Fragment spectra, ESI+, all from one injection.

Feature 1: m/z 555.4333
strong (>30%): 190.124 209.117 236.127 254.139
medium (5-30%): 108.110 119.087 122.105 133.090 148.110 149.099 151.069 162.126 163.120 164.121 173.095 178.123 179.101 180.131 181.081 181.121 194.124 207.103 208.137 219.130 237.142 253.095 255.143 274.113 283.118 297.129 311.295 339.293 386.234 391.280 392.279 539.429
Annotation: Tentative composition C31H59N2O6+. This ion alone may not settle the call. RT 584 s.
Peak assignments: 119.087 C9H11+; 178.123 C11H16NO+; 190.124 C12H16NO+; 207.103 C12H15O3+; 209.117 C12H17O3+; 254.139 C13H20NO4+; 283.118 C14H19O6+; 311.295 C20H39O2+; 391.280 C19H39N2O6+

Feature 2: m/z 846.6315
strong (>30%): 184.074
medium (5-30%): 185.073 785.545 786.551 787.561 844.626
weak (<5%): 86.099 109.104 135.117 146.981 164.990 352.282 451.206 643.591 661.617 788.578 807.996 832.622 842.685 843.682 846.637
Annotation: Tentatively the lipid PC O-42:7 (C50H88NO7P, [M+H]+). RT 577 s.
Peak assignments: 184.074 C5H15NO4P+; 787.561 C47H80O7P+; 846.637 C50H89NO7P+ precursor

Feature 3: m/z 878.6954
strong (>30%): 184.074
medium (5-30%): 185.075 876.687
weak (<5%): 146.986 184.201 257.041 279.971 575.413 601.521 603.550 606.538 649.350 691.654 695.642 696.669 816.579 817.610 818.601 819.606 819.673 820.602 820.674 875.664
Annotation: C52H97NO7P+; most likely C52H96NO7P as [M+H]+. No structure assigned. RT 580 s.
Peak assignments: 184.074 C5H15NO4P+; 601.521 C39H69O4+; 603.550 C36H76O4P+

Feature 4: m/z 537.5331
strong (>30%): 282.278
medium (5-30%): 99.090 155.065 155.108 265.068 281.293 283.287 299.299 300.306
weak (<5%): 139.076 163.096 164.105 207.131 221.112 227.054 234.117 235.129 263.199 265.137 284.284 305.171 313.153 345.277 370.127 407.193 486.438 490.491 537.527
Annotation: Tentatively N-[2-(hexadecanoylamino)ethyl]hexadecanamide, CCCCCCCCCCCCCCCC(=O)NCCNC(=O)CCCCCCCCCCCCCCC or a related isomer (C34H68N2O2, [M+H]+). A better scan would help confirm this. RT 600 s.
Peak assignments: 155.108 C9H15O2+; 282.278 C18H36NO+
Possible structures for C34H68N2O2 [M+H]+ (probability): 0.53 N-[2-(hexadecanoylamino)ethyl]hexadecanamide, CCCCCCCCCCCCCCCC(=O)NCCNC(=O)CCCCCCCCCCCCCCC; 0.47 not listed

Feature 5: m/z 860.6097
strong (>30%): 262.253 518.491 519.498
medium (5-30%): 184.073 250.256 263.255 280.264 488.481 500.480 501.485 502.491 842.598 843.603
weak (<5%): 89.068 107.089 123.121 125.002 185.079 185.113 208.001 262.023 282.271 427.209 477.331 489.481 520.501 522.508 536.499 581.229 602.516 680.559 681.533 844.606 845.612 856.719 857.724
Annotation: Tentatively the lipid Hex2Cer 34:2;O2 (C46H85NO13, [M+H]+). RT 588 s.
Peak assignments: 184.073 C9H12O4+•; 262.253 C18H32N+; 280.264 C18H34NO+; 488.481 C33H62NO+; 518.491 C34H64NO2+; 842.598 C46H84NO12+; 843.603 C46H85NO12+•

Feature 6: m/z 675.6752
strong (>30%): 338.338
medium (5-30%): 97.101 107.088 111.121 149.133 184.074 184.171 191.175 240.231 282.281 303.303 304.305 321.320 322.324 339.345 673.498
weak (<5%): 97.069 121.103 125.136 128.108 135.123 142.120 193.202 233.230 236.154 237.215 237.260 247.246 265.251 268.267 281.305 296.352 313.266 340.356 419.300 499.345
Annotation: Composition C44H87N2O2+; not identified further. A better scan would help confirm this. RT 591 s.

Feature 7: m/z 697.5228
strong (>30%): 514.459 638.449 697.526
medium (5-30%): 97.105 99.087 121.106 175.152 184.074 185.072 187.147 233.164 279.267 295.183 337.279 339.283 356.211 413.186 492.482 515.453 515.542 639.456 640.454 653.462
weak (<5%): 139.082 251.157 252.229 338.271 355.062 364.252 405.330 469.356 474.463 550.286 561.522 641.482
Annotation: Likely the lipid SM 32:1;O2 (C37H75N2O6P, [M+Na]+). RT 601 s.
Peak assignments: 252.229 C14H31NNaO+; 279.267 C17H36NaO+; 474.463 C30H61NNaO+; 514.459 C32H61NNaO2+; 515.453 C31H60N2NaO2+; 653.462 C34H67N2NaO6P+; 697.526 C37H75N2NaO6P+ precursor

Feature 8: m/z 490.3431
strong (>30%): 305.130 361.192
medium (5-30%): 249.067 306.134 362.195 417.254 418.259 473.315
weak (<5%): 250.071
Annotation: Tentative composition C29H49NO3P+. RT 587 s.
Peak assignments: 249.067 C13H14O3P+; 305.130 C17H22O3P+; 361.192 C21H30O3P+; 417.254 C25H38O3P+
Possible structures for C29H45O3P [M+NH4]+ (probability): 0.24 CC(C)(C)c1ccc(OP(C)(=O)Oc2ccc(C(C)(C)C)cc2C(C)(C)C)c(C(C)(C)C)c1; 0.07 bis(2,4-ditert-butylphenyl) methyl phosphite, COP(Oc1ccc(C(C)(C)C)cc1C(C)(C)C)Oc1ccc(C(C)(C)C)cc1C(C)(C)C; 0.69 not listed

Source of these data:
Sample origin: Homo sapiens
Acquired on: maXis
Study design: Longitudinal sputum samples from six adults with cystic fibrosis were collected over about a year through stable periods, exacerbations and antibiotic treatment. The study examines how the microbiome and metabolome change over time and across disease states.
This injection: material: sputum; extract: ethyl acetate and methanol; clinical group: cystic fibrosis; method: Bruker maXis Impact II, C18 reversed-phase LC-MS/MS
Dataset: Longitudinal CF Sputum Samples
MassIVE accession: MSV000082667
